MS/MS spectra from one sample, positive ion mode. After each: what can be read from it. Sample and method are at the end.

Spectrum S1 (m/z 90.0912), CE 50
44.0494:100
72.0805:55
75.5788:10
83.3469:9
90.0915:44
Ion C4H12NO+, likely [M+H]+ of C4H11NO; structure open. Class: Organonitrogen compounds. (p = 0.99) The spectrum may be mixed. RT = 5.4 min.
Ranked candidates for C4H11NO [M+H]+: 2-(ethylamino)ethanol, CCNCCO: 0.27; Dimethylethanolamine, CN(C)CCO: 0.25; 3-(methylamino)propan-1-ol, CNCCCO: 0.05; other: 0.43
Fragment ions: 90.0915 C4H12NO+ (precursor); 72.0805 C4H10N+ loss of H2O; 44.0494 C2H6N+ loss of C2H6O

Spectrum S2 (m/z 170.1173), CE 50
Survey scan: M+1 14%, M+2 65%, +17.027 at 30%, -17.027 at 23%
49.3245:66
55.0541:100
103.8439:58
The ion is C9H16NO2+. This scan alone may not settle the call. Much of the strong signal is not assigned to this ion. RT = 5.4 min

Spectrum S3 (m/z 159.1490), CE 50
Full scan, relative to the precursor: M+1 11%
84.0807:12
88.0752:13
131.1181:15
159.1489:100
Ion C8H19N2O+, likely [M+H]+ of C8H18N2O; structure open. (p = 0.86). RT = 5.4 min.
Fragment ions: 159.1489 C8H19N2O+ (precursor); 131.1181 C6H15N2O+ loss of C2H4; 88.0752 C4H10NO+ loss of C4H9N; 84.0807 C5H10N+ loss of C3H9NO

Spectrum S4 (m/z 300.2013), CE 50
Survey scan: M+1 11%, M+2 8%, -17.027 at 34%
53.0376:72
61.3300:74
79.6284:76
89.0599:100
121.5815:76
Ion formula probably C12H30NO7+. Another ion of the same compound would help confirm this. Much of the strong signal is not assigned to this ion. RT = 5.4 min

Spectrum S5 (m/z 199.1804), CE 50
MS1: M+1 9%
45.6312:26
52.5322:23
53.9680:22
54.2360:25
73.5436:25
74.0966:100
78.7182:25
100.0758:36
Ion C11H23N2O+, likely [M+H]+ of C11H22N2O; structure open. Much of the strong signal is not assigned to this ion. RT = 5.4 min

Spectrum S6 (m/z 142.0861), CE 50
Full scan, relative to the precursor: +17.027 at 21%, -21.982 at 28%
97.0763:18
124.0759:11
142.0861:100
Ion formula probably C7H12NO2+. RT = 5.4 min

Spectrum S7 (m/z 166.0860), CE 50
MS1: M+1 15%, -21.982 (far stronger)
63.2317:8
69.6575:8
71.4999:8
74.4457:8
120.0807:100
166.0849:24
Ion C9H12NO2+, likely [M+H]+ of C9H11NO2; structure open. This scan alone may not settle the call. (p = 0.79). RT = 5.4 min.
Ranked candidates for C9H11NO2 [M+H]+: Phenylalanine, NC(Cc1ccccc1)C(=O)O: 0.33; other: 0.67
Fragment ions: 166.0849 C9H12NO2+ (precursor); 120.0807 C8H10N+ loss of CH2O2

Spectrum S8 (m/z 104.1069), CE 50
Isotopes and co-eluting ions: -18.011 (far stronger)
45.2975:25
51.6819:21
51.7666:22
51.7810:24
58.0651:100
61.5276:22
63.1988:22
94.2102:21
The ion is C5H14NO+. This scan alone may not settle the call. Much of the strong signal is not assigned to this ion. RT = 5.4 min

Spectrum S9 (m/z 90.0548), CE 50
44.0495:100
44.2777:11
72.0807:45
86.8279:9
Tentatively Alanine, CC(N)C(=O)O (C3H7NO2, [M+H]+). Class: Carboxylic acids and derivatives. (p = 0.51). RT = 5.4 min.
Ranked candidates for C3H7NO2 [M+H]+: Alanine, CC(N)C(=O)O: 0.51; Sarcosine, CNCC(=O)O: 0.13; other: 0.36
Fragment ions: 44.0495 C2H6N+ loss of CH2O2

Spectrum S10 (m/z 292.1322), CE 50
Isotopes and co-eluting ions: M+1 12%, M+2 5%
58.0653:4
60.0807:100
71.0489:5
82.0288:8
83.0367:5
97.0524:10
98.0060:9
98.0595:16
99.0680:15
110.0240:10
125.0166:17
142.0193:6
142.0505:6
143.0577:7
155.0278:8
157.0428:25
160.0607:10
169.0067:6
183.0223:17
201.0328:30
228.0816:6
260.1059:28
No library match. Ranked ion formulas (unconfirmed): C11H22N3O4S+ (score 0.49, explains 77%); C19H18NO2+ (score 0.11, explains 39%). Precursor loses CH4O to 260.1059. By mass alone: 160.0607 C6H10NO4+, 110.0240 C5H4NO2+, 98.0595 C5H8NO+, 82.0288 C4H4NO+, 60.0807 C3H10N+. RT = 5.4 min

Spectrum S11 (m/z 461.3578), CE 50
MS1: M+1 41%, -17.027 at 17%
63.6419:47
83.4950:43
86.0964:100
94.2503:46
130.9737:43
Ion formula probably C24H49N2O6+. This scan alone may not settle the call. Much of the strong signal is not assigned to this ion. RT = 5.4 min

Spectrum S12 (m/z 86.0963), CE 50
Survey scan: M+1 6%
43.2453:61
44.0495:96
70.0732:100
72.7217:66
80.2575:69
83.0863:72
The ion is C5H12N+. May be an in-source fragment. Much of the strong signal is not assigned to this ion. RT = 5.4 min

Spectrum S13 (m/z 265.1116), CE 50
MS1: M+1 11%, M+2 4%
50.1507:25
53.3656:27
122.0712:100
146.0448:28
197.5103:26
The ion is C12H17N4OS+. This scan alone may not settle the call. Much of the strong signal is not assigned to this ion. RT = 5.4 min

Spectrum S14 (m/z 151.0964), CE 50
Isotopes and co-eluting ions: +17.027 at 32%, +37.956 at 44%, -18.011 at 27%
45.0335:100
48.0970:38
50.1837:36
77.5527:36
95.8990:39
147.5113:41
The ion is C6H15O4+. This scan alone may not settle the call. Much of the strong signal is not assigned to this ion. RT = 5.4 min

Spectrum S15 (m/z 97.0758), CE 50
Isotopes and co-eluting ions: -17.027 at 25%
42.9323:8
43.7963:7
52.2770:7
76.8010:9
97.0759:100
The ion is C5H9N2+. This scan alone may not settle the call. RT = 5.4 min

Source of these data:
Organism or sample type: Homo sapiens (uninfected)
Instrument: Thermo Orbitrap Exploris 240
Material: red blood cells
Treatment: vehicle (DMSO)
Time: 8 h
Health: uninfected
Run details: chromatography: HILIC; Atlantis Premier BEH Z-HILIC (100 x 2.1mm, 1.7um)
Data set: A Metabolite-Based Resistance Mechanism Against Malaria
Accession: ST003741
